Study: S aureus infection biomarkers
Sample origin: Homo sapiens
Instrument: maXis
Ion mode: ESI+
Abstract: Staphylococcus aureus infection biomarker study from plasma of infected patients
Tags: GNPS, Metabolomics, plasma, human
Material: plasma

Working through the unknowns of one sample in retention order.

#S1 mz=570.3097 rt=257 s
[570.3075,493] [C29H48NO8S+ (precursor)]
[552.2970,89] [C29H46NO7S+]
[511.2896,285]
[510.2861,724] [C27H44NO6S+]
[493.2773,80]
[492.2796,239] [C27H42NO5S+]
[490.3456,97] [C29H48NO5+]
[473.3448,133]
[472.3391,189] [C29H46NO4+]
[463.2545,270]
[455.3283,94]
[454.3370,148] [C26H48NO3S+]
[431.3274,148]
[430.3298,448]
[430.1047,228]
[413.3271,279]
[412.3192,999]
[395.3091,180]
[394.3079,199]
[383.3007,93]
[365.2811,167] [C26H37O+]
[354.1833,144]
[353.1758,548] [C19H29O4S+]
[352.1242,557] [C17H22NO5S+]
[333.0895,109]
[273.2246,100] [C16H33OS+]
[271.0696,81]
[255.2114,411]
[206.0781,77]
[201.0627,111]
[178.1208,122] [C11H16NO+]
[165.0618,286]
[161.1310,402] [C12H17+]
[160.0411,113] [C6H10NO2S+]
[145.1040,107] [C8H17S+]
[106.0649,107] [C7H8N+]
Call: Likely formula C29H47NO8S ([M+H]+, ion C29H48NO8S+). Likely class: Steroids and steroid derivatives.

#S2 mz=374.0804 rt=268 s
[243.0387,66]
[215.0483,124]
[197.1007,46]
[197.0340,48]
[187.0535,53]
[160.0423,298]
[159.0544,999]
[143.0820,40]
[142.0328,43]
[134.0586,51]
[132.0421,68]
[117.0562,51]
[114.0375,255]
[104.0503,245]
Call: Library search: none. Formula candidates: C17H16N3O5S+ (97% of fragment height). The first would be C17H15N3O5S as [M+H]+. Assuming C17H16N3O5S+: peaks explained: 243.0387 C12H7N2O4+, 160.0423 C6H10NO2S+, 159.0544 C9H7N2O+, 142.0328 C6H8NOS+, 134.0586 C8H8NO+, 114.0375 C5H8NS+, 104.0503 C7H6N+.

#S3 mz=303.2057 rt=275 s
[180.1021,50] [C10H14NO2+]
[155.1257,186]
[154.1214,999] [C9H16NO+]
[150.0882,93]
[126.1278,83] [C8H16N+]
[122.0962,54] [C8H12N+]
[112.0755,270] [C6H10NO+]
[98.0590,255] [C5H8NO+]
Call: Likely formula C18H26N2O2 ([M+H]+, ion C18H27N2O2+).

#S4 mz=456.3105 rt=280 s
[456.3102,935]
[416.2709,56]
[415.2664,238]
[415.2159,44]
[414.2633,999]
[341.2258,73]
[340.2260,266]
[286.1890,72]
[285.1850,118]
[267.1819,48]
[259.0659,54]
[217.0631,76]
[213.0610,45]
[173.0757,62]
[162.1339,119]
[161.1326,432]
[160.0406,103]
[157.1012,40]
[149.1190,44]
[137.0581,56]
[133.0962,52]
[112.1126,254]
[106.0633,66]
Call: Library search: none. No confident formula. Neutral losses: C3H6 to 414.2633. Low-mass fragments fit 112.1126 C7H14N+.

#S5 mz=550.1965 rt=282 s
[490.3037,86]
[489.2971,266]
[454.2963,70]
[442.4437,52]
[431.2645,80]
[408.1144,97]
[376.0901,102]
[371.0228,50]
[333.0896,330]
[305.0923,112]
[287.0855,69]
[267.1231,65]
[259.0723,85]
[232.0591,61]
[218.0479,76]
[202.0625,79]
[201.0694,248]
[200.0400,52]
[179.0768,67] [C4H11N4O4+]
[178.0883,72] [C7H16NO2S+]
[178.0607,67] [C8H8N3O2+]
[175.1521,84] [C10H23S+]
[173.0741,59] [C7H13N2OS+]
[163.1074,60] [C6H15N2O3+]
[161.0438,73]
[160.0420,375] [C6H10NO2S+]
[144.0857,62]
[143.0804,999] [C6H11N2O2+]
[132.0984,50]
[132.0414,183]
[114.0381,126] [C5H8NS+]
[113.9580,54]
[107.0715,57] [C4H11O3+]
Call: [M+H]+ of C24H31N5O8S; a weak lead is CCN1CCN(C(=O)NC(C(=O)NC(C(=O)OC)C2NC(C(=O)O)C(C)(C)S2)c2ccccc2)C(=O)C1=O or something close to it.
Ranked candidates for C24H31N5O8S [M+H]+: CCN1CCN(C(=O)NC(C(=O)NC(C(=O)OC)C2NC(C(=O)O)C(C)(C)S2)c2ccccc2)C(=O)C1=O: 59%; other: 41%

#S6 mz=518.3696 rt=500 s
[465.2471,198]
[351.1808,44]
[295.1180,46]
[267.1230,42] [C14H19O5+]
[251.1279,56] [C14H19O4+]
[241.0697,173] [C11H13O6+]
[239.0571,63]
[223.0584,116] [C11H11O5+]
[222.0480,157]
[221.0449,999] [C11H9O5+]
[213.0771,63]
[211.0600,106] [C10H11O5+]
[197.0809,63] [C10H13O4+]
[195.0652,208] [C10H11O4+]
[193.0492,85] [C10H9O4+]
[184.0736,49] [C12H10NO+]
[180.0366,53]
[179.0342,423] [C9H7O4+]
[169.0503,70] [C8H9O4+]
[167.0690,63] [C9H11O3+]
[151.0739,66] [C9H11O2+]
[151.0390,67] [C8H7O3+]
[149.0608,62] [C9H9O2+]
Call: Likely formula C27H48O8 ([M+NH4]+, ion C27H52NO8+). A better scan would help confirm this.

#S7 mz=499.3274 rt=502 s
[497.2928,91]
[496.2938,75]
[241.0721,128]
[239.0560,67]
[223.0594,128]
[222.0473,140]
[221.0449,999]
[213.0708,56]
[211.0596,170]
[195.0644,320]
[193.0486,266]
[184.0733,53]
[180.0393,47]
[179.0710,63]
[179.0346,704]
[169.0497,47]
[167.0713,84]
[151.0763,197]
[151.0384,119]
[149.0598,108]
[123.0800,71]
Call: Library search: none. Formula candidates: C26H48N2O5P+ (93% of fragment height).
